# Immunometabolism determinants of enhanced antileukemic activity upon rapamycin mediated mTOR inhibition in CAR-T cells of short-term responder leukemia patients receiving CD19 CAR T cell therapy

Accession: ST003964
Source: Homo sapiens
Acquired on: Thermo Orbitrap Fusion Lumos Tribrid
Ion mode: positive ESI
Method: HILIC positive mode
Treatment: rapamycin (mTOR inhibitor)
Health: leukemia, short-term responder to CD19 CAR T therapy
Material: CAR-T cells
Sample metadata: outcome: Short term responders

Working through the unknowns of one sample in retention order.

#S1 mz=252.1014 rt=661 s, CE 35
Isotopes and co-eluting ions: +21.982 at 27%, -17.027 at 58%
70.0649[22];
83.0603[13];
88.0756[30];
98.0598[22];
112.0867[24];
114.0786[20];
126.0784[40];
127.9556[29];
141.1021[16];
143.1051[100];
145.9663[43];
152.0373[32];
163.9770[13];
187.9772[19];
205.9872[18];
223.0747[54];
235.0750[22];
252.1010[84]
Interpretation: Ranked ion formulas (unconfirmed): C8H18N3O4S+, score 0.85. The first would be C8H17N3O4S as [M+H]+. Under C8H18N3O4S+: main product ions: 235.0750 C8H15N2O4S+, 223.0747 C7H15N2O4S+, 152.0373 C4H10NO3S+, 141.1021 C7H13N2O+, 112.0867 C5H10N3+, 98.0598 C5H8NO+, 88.0756 C4H10NO+, 83.0603 C4H7N2+, 70.0649 C4H8N+. Precursor loses NH3 to 235.0750.

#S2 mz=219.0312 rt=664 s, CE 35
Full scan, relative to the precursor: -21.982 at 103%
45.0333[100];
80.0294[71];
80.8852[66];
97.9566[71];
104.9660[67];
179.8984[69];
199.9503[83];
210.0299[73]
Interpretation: Likely inorganic or metal-containing ion.

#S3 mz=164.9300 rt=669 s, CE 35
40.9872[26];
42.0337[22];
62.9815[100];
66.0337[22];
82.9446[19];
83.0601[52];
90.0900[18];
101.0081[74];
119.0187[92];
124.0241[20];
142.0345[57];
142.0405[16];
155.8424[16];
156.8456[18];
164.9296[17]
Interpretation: Not annotated. The spectrum may be mixed.

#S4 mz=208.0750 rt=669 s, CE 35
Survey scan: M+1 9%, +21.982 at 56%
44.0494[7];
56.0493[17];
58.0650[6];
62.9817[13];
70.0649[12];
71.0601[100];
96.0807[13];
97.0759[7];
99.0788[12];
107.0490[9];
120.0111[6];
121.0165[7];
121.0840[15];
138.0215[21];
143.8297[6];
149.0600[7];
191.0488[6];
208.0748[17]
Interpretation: Ion C6H14N3O3S+, likely [M+H]+ of C6H13N3O3S; structure open.
Annotated peaks: m/z 208.0748 C6H14N3O3S+ (precursor); m/z 191.0488 C6H11N2O3S+ (loss of NH3); m/z 138.0215 C3H8NO3S+ (loss of C3H6N2); m/z 120.0111 C3H6NO2S+ (loss of C3H8N2O); m/z 97.0759 C5H9N2+; m/z 96.0807 C6H10N+; m/z 71.0601 C3H7N2+; m/z 70.0649 C4H8N+; m/z 58.0650 C3H8N+; m/z 56.0493 C3H6N+; m/z 44.0494 C2H6N+
Ranked candidates for C6H13N3O3S [M+H]+: O=S(=O)(O)CCNCC1=NCCN1 (in silico), p=0.22; other, p=0.78

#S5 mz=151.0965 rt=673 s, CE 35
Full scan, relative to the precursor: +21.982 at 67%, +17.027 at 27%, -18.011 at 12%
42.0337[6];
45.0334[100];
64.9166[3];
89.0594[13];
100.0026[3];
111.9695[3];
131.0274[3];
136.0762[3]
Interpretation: Tentatively Triethylene glycol, OCCOCCOCCO (C6H14O4, [M+H]+).
Annotated peaks: m/z 89.0594 C4H9O2+ (loss of C2H6O2); m/z 45.0334 C2H5O+
Ranked candidates for C6H14O4 [M+H]+: Triethylene glycol, OCCOCCOCCO, p=0.51; other, p=0.49

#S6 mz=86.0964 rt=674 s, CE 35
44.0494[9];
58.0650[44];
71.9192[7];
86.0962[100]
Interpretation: Ion C5H12N+, likely [M+H]+ of C5H11N; structure open.
Annotated peaks: m/z 86.0962 C5H12N+ (precursor); m/z 58.0650 C3H8N+ (loss of C2H4); m/z 44.0494 C2H6N+ (loss of C3H6)

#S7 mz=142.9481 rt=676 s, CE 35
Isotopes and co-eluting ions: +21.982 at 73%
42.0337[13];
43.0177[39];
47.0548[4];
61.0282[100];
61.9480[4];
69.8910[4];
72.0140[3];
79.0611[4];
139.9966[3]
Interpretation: Unknown.

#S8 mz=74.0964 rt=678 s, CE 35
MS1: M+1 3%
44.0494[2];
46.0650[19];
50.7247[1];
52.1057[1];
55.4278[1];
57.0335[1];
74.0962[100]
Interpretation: Ion formula C4H12N+; adduct and structure open. Possibly formed in the source.
Annotated peaks: m/z 74.0962 C4H12N+ (precursor); m/z 46.0650 C2H8N+ (loss of C2H4); m/z 44.0494 C2H6N+ (loss of C2H6)

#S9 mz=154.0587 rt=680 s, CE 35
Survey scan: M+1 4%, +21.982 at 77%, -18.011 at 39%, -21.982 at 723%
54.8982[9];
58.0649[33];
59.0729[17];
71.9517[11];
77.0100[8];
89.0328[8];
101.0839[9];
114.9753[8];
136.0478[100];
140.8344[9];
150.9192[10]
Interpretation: [M+Na]+ of C4H9N3O2, probably Creatine, CN(CC(=O)O)C(=N)N. Class: Carboxylic acids and derivatives. This ion alone may not settle the call.
Annotated peaks: m/z 136.0478 C4H7N3NaO+ (loss of H2O); m/z 77.0100 C2H2N2Na+ (loss of C2H7NO2); m/z 58.0649 C3H8N+ (loss of CHN2NaO2)

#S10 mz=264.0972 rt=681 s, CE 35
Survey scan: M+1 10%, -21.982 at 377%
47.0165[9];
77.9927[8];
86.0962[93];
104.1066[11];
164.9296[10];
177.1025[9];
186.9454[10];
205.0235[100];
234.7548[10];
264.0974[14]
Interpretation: Best ion formula, uncertain: C8H20NNaO5P+.
Annotated peaks: m/z 264.0974 C8H20NNaO5P+ (precursor); m/z 205.0235 C5H11NaO5P+ (loss of C3H9N); m/z 104.1066 C5H14NO+; m/z 86.0962 C5H12N+

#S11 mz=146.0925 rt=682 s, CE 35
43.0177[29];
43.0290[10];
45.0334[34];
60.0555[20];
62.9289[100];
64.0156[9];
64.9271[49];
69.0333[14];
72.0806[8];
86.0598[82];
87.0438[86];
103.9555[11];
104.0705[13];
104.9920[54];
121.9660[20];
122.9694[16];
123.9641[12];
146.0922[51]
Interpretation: Tentatively 4-guanidinobutanoic acid, NC(N)=NCCCC(=O)O (C5H11N3O2, [M+H]+). Class: Carboxylic acids and derivatives.
Annotated peaks: m/z 146.0922 C5H12N3O2+ (precursor); m/z 104.0705 C4H10NO2+ (loss of CH2N2); m/z 87.0438 C4H7O2+ (loss of CH5N3); m/z 86.0598 C4H8NO+ (loss of CH4N2O); m/z 72.0806 C4H10N+ (loss of CH2N2O2); m/z 69.0333 C4H5O+ (loss of CH7N3O); m/z 45.0334 C2H5O+; m/z 43.0177 C2H3O+
Ranked candidates for C5H11N3O2 [M+H]+: 4-guanidinobutanoic acid, NC(N)=NCCCC(=O)O, p=0.63; 4-(hydrazinylmethylideneamino)butanoic acid, NN=CNCCCC(=O)O, p=0.06; other, p=0.31

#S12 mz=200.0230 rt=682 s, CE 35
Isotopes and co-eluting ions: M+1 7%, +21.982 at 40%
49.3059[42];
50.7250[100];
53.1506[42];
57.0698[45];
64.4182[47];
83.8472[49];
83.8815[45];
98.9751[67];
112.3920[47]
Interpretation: Likely inorganic or metal-containing ion. A better scan would help confirm this.

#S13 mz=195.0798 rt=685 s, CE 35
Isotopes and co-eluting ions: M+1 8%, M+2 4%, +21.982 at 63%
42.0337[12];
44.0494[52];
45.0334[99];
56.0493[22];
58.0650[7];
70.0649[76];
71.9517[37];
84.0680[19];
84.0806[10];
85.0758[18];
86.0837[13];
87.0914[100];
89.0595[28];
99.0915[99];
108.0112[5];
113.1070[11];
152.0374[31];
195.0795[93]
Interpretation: [M+H]+ of C6H14N2O3S, probably 2-piperazin-1-ylethanesulfonic acid, O=S(=O)(O)CCN1CCNCC1. Class: Diazinanes.
Annotated peaks: m/z 195.0795 C6H15N2O3S+ (precursor); m/z 152.0374 C4H10NO3S+ (loss of C2H5N); m/z 113.1070 C6H13N2+ (piece *CCN1CCNCC1); m/z 108.0112 C2H6NO2S+ (loss of C4H9NO); m/z 99.0915 C5H11N2+ (piece *CN1CCNCC1); m/z 89.0595 C4H9O2+; m/z 87.0914 C4H11N2+ (piece *N1CCNCC1); m/z 85.0758 C4H9N2+ (piece *N1CCNCC1); m/z 84.0806 C5H10N+; m/z 70.0649 C4H8N+; m/z 58.0650 C3H8N+; m/z 56.0493 C3H6N+; m/z 45.0334 C2H5O+; m/z 44.0494 C2H6N+; m/z 42.0337 C2H4N+
Ranked candidates for C6H14N2O3S [M+H]+: 2-piperazin-1-ylethanesulfonic acid, O=S(=O)(O)CCN1CCNCC1, p=0.75; other, p=0.25

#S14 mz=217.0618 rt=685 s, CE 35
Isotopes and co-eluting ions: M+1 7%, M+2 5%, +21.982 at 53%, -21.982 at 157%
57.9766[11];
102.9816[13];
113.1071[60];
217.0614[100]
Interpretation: [M+Na]+ of C6H14N2O3S, probably 2-piperazin-1-ylethanesulfonic acid, O=S(=O)(O)CCN1CCNCC1. This ion alone may not settle the call.
Annotated peaks: m/z 217.0614 C6H14N2NaO3S+ (precursor); m/z 113.1071 C6H13N2+ (piece *CCN1CCNCC1); m/z 102.9816 CH4NaO2S+

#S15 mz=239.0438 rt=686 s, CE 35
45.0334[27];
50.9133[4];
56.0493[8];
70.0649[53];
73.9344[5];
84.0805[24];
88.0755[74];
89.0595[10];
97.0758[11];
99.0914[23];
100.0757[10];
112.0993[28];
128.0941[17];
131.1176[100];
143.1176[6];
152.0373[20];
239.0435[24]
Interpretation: By mass alone: 100.0757 C5H10NO+, 99.0914 C5H11N2+, 97.0758 C5H9N2+, 89.0595 C4H9O2+, 88.0755 C4H10NO+, 84.0805 C5H10N+, 70.0649 C4H8N+, 56.0493 C3H6N+, 45.0334 C2H5O+. The spectrum may be mixed.

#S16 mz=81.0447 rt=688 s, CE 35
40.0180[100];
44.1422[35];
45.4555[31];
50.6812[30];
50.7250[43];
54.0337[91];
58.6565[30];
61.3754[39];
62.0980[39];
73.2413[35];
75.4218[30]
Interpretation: Ion formula C4H5N2+; adduct and structure open.

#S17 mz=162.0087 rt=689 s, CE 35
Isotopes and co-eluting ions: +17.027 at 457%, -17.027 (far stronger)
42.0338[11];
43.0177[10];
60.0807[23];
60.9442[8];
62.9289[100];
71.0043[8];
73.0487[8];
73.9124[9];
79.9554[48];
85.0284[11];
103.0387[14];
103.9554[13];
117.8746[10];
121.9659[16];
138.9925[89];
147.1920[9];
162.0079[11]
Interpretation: Likely inorganic or metal-containing ion.

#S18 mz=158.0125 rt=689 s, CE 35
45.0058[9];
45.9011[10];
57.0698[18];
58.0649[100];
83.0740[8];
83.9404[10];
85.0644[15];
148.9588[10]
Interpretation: Not annotated. The spectrum may be mixed.

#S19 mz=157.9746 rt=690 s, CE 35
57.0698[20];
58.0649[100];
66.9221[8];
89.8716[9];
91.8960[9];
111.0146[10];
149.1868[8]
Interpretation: Not annotated. The spectrum may be mixed.

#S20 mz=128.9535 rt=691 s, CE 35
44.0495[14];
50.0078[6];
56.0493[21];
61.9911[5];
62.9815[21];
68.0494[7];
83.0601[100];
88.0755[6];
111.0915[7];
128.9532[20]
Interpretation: Unknown.

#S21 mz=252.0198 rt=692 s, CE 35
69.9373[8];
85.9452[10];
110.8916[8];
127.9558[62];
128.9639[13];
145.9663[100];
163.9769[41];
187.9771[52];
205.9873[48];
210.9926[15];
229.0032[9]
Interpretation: Likely inorganic or metal-containing ion.

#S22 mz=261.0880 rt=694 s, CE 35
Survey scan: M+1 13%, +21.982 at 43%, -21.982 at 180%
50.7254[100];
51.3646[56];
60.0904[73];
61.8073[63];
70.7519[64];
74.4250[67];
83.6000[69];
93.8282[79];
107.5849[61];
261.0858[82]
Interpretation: Ion formula C8H18N2NaO4S+; adduct and structure open. This ion alone may not settle the call. Some main peaks are unassigned, so the spectrum may be mixed.

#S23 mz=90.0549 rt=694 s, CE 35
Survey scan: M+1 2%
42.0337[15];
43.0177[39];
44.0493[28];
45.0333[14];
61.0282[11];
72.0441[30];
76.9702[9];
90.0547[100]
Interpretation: [M+H]+ of C3H7NO2; a weak lead is beta-Alanine, NCCC(=O)O or something close to it.
Annotated peaks: m/z 90.0547 C3H8NO2+ (precursor); m/z 72.0441 C3H6NO+ (loss of H2O); m/z 61.0282 C2H5O2+ (loss of CH3N); m/z 45.0333 C2H5O+ (loss of CH3NO); m/z 44.0493 C2H6N+ (loss of CH2O2); m/z 43.0177 C2H3O+ (loss of CH5NO); m/z 42.0337 C2H4N+ (loss of CH4O2)
Ranked candidates for C3H7NO2 [M+H]+: beta-Alanine, NCCC(=O)O, p=0.48; 1,3-oxazolidin-4-ol, OC1COCN1, p=0.03; other, p=0.49

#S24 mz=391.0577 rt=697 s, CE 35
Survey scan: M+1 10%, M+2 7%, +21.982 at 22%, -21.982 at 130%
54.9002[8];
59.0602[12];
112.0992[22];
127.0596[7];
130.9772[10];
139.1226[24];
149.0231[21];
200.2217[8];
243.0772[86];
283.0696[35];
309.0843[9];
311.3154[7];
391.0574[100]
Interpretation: By mass alone: 139.1226 C8H15N2+, 59.0602 C2H7N2+.

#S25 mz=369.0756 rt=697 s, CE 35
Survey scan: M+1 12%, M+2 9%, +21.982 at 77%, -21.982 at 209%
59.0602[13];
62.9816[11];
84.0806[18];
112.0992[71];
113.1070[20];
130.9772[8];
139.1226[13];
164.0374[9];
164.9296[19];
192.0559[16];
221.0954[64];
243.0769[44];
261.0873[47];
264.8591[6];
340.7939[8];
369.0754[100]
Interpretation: Ion C10H22N2NaO7S2+, likely [M+Na]+ of C10H22N2O7S2; structure open.
Annotated peaks: m/z 369.0754 C10H22N2NaO7S2+ (precursor); m/z 261.0873 C8H18N2NaO4S+; m/z 243.0769 C8H16N2NaO3S+; m/z 221.0954 C8H17N2O3S+; m/z 164.0374 C5H10NO3S+; m/z 139.1226 C8H15N2+; m/z 130.9772 C2H4NaO3S+; m/z 113.1070 C6H13N2+; m/z 84.0806 C5H10N+; m/z 59.0602 C2H7N2+
Ranked candidates for C10H22N2O7S2 [M+Na]+: O=S(=O)(O)CCOCCN1CCN(CCS(=O)(=O)O)CC1 (in silico), p=0.18; O=S(=O)(O)CCN1CCN(CCOS(=O)(=O)CCO)CC1 (in silico), p=0.03; other, p=0.79
